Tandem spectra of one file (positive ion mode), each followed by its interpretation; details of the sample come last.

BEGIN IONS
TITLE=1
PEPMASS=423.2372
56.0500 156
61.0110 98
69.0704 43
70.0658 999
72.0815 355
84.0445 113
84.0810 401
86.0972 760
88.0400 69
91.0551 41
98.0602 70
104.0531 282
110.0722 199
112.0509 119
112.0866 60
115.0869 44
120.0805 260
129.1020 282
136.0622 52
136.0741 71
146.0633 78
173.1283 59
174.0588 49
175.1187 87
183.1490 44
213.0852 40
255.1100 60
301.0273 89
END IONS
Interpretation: By mass alone: 136.0622 C5H6N5+, 112.0509 C4H6N3O+, 98.0602 C5H8NO+, 88.0400 C3H6NO2+, 86.0972 C5H12N+, 84.0810 C5H10N+, 84.0445 C4H6NO+, 72.0815 C4H10N+, 70.0658 C4H8N+, 56.0500 C3H6N+. Commonly read as 86.0972 (leucine or isoleucine immonium), 84.0810 (lysine or pipecolate immonium), 70.0658 (proline immonium), though other structures fit.

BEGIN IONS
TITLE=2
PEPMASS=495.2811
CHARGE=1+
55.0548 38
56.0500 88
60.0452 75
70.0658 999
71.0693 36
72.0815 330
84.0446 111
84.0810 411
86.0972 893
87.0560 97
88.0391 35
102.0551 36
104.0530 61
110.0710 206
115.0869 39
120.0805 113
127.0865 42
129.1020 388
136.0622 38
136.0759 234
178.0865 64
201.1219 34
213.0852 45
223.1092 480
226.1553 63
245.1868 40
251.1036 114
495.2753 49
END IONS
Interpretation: By mass alone: 136.0759 C8H10NO+, 87.0560 C3H7N2O+, 86.0972 C5H12N+, 84.0810 C5H10N+, 84.0446 C4H6NO+, 72.0815 C4H10N+, 70.0658 C4H8N+, 60.0452 C2H6NO+, 56.0500 C3H6N+. Commonly read as 136.0759 (tyrosine immonium), 84.0810 (lysine or pipecolate immonium), 70.0658 (proline immonium), though other structures fit.

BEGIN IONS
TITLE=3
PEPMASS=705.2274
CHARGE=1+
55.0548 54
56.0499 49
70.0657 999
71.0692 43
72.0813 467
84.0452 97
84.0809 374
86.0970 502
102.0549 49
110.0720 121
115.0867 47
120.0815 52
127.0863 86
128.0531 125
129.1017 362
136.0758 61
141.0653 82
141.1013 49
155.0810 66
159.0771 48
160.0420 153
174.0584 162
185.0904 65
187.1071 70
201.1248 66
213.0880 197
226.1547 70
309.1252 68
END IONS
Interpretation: By mass alone: 120.0815 C8H10N+, 110.0720 C5H8N3+, 86.0970 C5H12N+, 84.0809 C5H10N+, 84.0452 C4H6NO+, 72.0813 C4H10N+, 70.0657 C4H8N+, 55.0548 C4H7+. Commonly read as 86.0970 (leucine or isoleucine immonium), 84.0809 (lysine or pipecolate immonium), 70.0657 (proline immonium), though other structures fit.

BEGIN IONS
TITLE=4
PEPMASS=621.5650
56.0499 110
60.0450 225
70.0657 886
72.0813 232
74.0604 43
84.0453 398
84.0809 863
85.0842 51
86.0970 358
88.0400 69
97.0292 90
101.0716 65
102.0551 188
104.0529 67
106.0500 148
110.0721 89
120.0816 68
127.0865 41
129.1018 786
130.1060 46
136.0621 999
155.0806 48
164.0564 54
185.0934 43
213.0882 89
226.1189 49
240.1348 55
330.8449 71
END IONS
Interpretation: By mass alone: 136.0621 C5H6N5+, 120.0816 C8H10N+, 110.0721 C5H8N3+, 106.0500 C3H8NO3+, 102.0551 C4H8NO2+, 101.0716 C4H9N2O+, 97.0292 C5H5O2+, 88.0400 C3H6NO2+, 86.0970 C5H12N+, 84.0809 C5H10N+, 84.0453 C4H6NO+, 72.0813 C4H10N+, 70.0657 C4H8N+, 60.0450 C2H6NO+, 56.0499 C3H6N+. Commonly read as 136.0621 (protonated adenine), 86.0970 (leucine or isoleucine immonium), 84.0809 (lysine or pipecolate immonium), though other structures fit.

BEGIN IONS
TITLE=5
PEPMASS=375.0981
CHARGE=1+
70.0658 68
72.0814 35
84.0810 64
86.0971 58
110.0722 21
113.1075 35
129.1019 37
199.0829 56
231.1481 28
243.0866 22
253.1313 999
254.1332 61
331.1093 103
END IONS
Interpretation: [M+Na]+ of C16H20N2O5S; best candidate, uncertain: Benzylpenicilloic acid, CC1(C)SC(C(NC(=O)Cc2ccccc2)C(=O)O)NC1C(=O)O. Class: Carboxylic acids and derivatives. Another ion of the same compound would help confirm this. Estimated probability 0.65.
Annotated peaks: 331.1093 = C15H20N2NaO3S+ (loss of CO2); 253.1313 = C14H18N2NaO+; 86.0971 = C5H12N+; 84.0810 = C5H10N+; 70.0658 = C4H8N+

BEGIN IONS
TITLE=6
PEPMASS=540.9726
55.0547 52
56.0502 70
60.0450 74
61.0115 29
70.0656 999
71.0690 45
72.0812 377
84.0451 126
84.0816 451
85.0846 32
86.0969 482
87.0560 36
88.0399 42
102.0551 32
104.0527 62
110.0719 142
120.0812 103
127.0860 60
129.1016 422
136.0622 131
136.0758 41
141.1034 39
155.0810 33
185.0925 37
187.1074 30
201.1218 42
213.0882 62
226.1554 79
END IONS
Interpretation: By mass alone: 136.0622 C5H6N5+, 120.0812 C8H10N+, 110.0719 C5H8N3+, 86.0969 C5H12N+, 84.0816 C5H10N+, 84.0451 C4H6NO+, 72.0812 C4H10N+, 70.0656 C4H8N+, 60.0450 C2H6NO+, 56.0502 C3H6N+, 55.0547 C4H7+. Commonly read as 86.0969 (leucine or isoleucine immonium), 84.0816 (lysine or pipecolate immonium), 70.0656 (proline immonium), though other structures fit.

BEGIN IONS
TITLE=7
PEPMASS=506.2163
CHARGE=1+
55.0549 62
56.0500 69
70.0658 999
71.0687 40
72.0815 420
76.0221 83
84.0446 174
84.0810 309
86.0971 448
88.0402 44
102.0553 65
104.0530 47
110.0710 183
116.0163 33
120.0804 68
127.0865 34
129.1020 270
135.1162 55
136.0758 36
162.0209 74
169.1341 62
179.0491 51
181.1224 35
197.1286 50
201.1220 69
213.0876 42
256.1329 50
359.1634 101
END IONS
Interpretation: By mass alone: 169.1341 C9H17N2O+, 102.0553 C4H8NO2+, 86.0971 C5H12N+, 84.0810 C5H10N+, 84.0446 C4H6NO+, 72.0815 C4H10N+, 70.0658 C4H8N+, 56.0500 C3H6N+, 55.0549 C4H7+. Commonly read as 86.0971 (leucine or isoleucine immonium), 84.0810 (lysine or pipecolate immonium), 84.0446 (glutamate or glutamine fragment), though other structures fit.

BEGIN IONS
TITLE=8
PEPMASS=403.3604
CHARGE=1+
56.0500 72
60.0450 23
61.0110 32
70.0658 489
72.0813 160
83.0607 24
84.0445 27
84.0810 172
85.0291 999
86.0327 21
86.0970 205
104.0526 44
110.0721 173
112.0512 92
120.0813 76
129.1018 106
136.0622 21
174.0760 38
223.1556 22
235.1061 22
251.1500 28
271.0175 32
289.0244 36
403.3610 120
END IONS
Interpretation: By mass alone: 120.0813 C8H10N+, 112.0512 C4H6N3O+, 110.0721 C5H8N3+, 86.0970 C5H12N+, 85.0291 C4H5O2+, 84.0810 C5H10N+, 72.0813 C4H10N+, 70.0658 C4H8N+, 56.0500 C3H6N+. Commonly read as 110.0721 (histidine immonium), 86.0970 (leucine or isoleucine immonium), 84.0810 (lysine or pipecolate immonium), though other structures fit.

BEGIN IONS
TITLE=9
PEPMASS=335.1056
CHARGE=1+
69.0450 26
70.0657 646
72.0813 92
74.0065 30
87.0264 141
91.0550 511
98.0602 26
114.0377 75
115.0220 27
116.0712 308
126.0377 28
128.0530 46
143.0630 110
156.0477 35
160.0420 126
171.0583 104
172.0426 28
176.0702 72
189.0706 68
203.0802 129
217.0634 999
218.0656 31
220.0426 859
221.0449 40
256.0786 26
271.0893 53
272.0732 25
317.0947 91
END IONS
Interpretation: Composition C16H19N2O4S+; not identified further. Estimated probability 1.00.
Annotated peaks: 220.0426 = C11H10NO2S+; 128.0530 = C6H10NS+; 116.0712 = C5H10NO2+; 114.0377 = C5H8NS+; 91.0550 = C7H7+; 87.0264 = C4H7S+; 72.0813 = C4H10N+; 70.0657 = C4H8N+

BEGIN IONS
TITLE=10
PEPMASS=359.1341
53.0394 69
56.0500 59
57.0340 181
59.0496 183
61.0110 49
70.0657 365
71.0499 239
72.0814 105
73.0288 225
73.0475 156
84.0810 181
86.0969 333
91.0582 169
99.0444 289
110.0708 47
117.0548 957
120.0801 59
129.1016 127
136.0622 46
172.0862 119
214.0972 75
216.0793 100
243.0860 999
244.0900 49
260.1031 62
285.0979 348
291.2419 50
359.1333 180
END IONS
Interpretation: By mass alone: 117.0548 C5H9O3+, 99.0444 C5H7O2+, 86.0969 C5H12N+, 84.0810 C5H10N+, 73.0288 C3H5O2+, 72.0814 C4H10N+, 71.0499 C4H7O+, 70.0657 C4H8N+, 59.0496 C3H7O+, 57.0340 C3H5O+, 56.0500 C3H6N+. Commonly read as 86.0969 (leucine or isoleucine immonium), 84.0810 (lysine or pipecolate immonium), 70.0657 (proline immonium), though other structures fit.

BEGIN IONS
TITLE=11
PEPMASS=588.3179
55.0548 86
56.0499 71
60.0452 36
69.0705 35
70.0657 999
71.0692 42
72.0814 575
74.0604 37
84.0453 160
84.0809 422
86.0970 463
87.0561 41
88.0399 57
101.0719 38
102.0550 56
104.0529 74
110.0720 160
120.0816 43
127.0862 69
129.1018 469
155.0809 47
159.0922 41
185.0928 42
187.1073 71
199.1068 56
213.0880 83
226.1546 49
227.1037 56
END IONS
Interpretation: By mass alone: 110.0720 C5H8N3+, 102.0550 C4H8NO2+, 88.0399 C3H6NO2+, 86.0970 C5H12N+, 84.0809 C5H10N+, 84.0453 C4H6NO+, 72.0814 C4H10N+, 70.0657 C4H8N+, 56.0499 C3H6N+, 55.0548 C4H7+. Commonly read as 110.0720 (histidine immonium), 86.0970 (leucine or isoleucine immonium), 84.0809 (lysine or pipecolate immonium), though other structures fit. Ranked ion formulas (unconfirmed): C33H42N5O5+ (score 0.11, explains 94%).

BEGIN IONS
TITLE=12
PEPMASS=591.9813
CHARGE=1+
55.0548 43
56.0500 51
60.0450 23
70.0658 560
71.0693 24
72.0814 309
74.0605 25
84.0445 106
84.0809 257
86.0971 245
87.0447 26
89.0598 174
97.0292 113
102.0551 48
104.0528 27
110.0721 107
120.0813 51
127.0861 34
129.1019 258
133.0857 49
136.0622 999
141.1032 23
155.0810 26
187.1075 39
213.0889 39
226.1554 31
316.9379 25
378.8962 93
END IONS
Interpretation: By mass alone: 136.0622 C5H6N5+, 120.0813 C8H10N+, 110.0721 C5H8N3+, 97.0292 C5H5O2+, 89.0598 C4H9O2+, 86.0971 C5H12N+, 84.0809 C5H10N+, 84.0445 C4H6NO+, 72.0814 C4H10N+, 70.0658 C4H8N+, 56.0500 C3H6N+. Commonly read as 136.0622 (protonated adenine), 89.0598 (polyethylene glycol unit), 86.0971 (leucine or isoleucine immonium), though other structures fit.

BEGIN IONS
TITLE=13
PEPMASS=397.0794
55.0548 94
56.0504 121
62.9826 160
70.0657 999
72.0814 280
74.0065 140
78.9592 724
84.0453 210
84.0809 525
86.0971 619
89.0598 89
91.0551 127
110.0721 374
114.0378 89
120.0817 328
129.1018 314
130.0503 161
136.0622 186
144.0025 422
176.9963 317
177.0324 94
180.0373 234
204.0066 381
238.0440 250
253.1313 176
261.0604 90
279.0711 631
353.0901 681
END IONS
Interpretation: By mass alone: 136.0622 C5H6N5+, 130.0503 C5H8NO3+, 120.0817 C8H10N+, 110.0721 C5H8N3+, 91.0551 C7H7+, 89.0598 C4H9O2+, 86.0971 C5H12N+, 84.0809 C5H10N+, 84.0453 C4H6NO+, 72.0814 C4H10N+, 70.0657 C4H8N+, 55.0548 C4H7+. Commonly read as 136.0622 (protonated adenine), 120.0817 (phenylalanine immonium), 110.0721 (histidine immonium), though other structures fit.

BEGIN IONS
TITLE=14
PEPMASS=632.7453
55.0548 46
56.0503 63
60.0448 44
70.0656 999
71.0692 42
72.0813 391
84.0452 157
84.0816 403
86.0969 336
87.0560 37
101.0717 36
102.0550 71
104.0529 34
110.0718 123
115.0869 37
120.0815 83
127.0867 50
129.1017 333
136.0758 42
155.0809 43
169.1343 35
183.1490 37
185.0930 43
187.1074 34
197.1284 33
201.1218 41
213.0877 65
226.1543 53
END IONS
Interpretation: By mass alone: 120.0815 C8H10N+, 110.0718 C5H8N3+, 102.0550 C4H8NO2+, 86.0969 C5H12N+, 84.0816 C5H10N+, 84.0452 C4H6NO+, 72.0813 C4H10N+, 70.0656 C4H8N+, 56.0503 C3H6N+. Commonly read as 86.0969 (leucine or isoleucine immonium), 84.0816 (lysine or pipecolate immonium), 84.0452 (glutamate or glutamine fragment), though other structures fit.

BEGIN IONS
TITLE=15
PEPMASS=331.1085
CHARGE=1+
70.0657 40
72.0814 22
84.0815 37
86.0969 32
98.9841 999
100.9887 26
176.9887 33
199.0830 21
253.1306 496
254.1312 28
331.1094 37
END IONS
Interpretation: Likely benzylpenilloic acid, CC1(C)SC(CNC(=O)Cc2ccccc2)NC1C(=O)O (C15H20N2O3S, [M+Na]+). Class: Carboxylic acids and derivatives. Another ion of the same compound would help confirm this. Estimated probability 0.74.
Annotated peaks: 331.1094 = precursor; 70.0657 = C4H8N+

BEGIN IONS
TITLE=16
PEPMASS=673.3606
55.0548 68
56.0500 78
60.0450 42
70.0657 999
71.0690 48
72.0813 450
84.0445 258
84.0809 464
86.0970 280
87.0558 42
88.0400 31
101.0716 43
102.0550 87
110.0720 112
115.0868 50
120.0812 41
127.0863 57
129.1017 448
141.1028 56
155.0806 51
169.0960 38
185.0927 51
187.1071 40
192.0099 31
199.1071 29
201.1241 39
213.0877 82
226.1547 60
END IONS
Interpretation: By mass alone: 141.1028 C7H13N2O+, 110.0720 C5H8N3+, 102.0550 C4H8NO2+, 86.0970 C5H12N+, 84.0809 C5H10N+, 84.0445 C4H6NO+, 72.0813 C4H10N+, 70.0657 C4H8N+, 56.0500 C3H6N+, 55.0548 C4H7+. Commonly read as 86.0970 (leucine or isoleucine immonium), 84.0809 (lysine or pipecolate immonium), 84.0445 (glutamate or glutamine fragment), though other structures fit.

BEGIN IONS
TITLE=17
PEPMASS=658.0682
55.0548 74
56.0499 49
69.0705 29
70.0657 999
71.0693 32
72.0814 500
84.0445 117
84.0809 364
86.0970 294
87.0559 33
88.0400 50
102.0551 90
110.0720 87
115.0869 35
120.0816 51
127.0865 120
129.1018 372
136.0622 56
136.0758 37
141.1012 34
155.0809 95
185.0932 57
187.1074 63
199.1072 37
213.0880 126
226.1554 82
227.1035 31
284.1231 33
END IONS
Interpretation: By mass alone: 136.0622 C5H6N5+, 120.0816 C8H10N+, 110.0720 C5H8N3+, 102.0551 C4H8NO2+, 88.0400 C3H6NO2+, 86.0970 C5H12N+, 84.0809 C5H10N+, 84.0445 C4H6NO+, 72.0814 C4H10N+, 70.0657 C4H8N+, 55.0548 C4H7+. Commonly read as 86.0970 (leucine or isoleucine immonium), 84.0809 (lysine or pipecolate immonium), 70.0657 (proline immonium), though other structures fit.

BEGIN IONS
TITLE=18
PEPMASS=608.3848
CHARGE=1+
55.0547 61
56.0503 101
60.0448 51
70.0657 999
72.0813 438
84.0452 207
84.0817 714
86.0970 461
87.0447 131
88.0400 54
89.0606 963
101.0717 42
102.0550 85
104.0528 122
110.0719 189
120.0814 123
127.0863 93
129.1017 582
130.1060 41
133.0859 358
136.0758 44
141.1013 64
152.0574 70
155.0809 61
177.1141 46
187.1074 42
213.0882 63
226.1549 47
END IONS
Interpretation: Best ion formula, uncertain: C26H58NO14+. Estimated probability 0.78.
Annotated peaks: 133.0859 = C6H13O3+; 89.0606 = C4H9O2+; 87.0447 = C4H7O2+; 55.0547 = C4H7+

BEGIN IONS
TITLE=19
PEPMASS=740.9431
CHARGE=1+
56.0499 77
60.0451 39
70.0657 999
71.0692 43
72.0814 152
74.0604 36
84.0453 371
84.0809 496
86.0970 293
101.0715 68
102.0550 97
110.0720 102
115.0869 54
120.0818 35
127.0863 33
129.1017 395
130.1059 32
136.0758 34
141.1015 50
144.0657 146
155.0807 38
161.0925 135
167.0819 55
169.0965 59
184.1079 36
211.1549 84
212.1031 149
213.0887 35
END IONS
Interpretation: By mass alone: 167.0819 C8H11N2O2+, 161.0925 C6H13N2O3+, 144.0657 C6H10NO3+, 115.0869 C5H11N2O+, 110.0720 C5H8N3+, 102.0550 C4H8NO2+, 101.0715 C4H9N2O+, 86.0970 C5H12N+, 84.0809 C5H10N+, 84.0453 C4H6NO+, 72.0814 C4H10N+, 70.0657 C4H8N+, 56.0499 C3H6N+. Commonly read as 86.0970 (leucine or isoleucine immonium), 84.0809 (lysine or pipecolate immonium), 84.0453 (glutamate or glutamine fragment), though other structures fit.

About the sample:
Study organism: Rattus norvegicus
Acquired on: Thermo Q Exactive HF-X Orbitrap
Method: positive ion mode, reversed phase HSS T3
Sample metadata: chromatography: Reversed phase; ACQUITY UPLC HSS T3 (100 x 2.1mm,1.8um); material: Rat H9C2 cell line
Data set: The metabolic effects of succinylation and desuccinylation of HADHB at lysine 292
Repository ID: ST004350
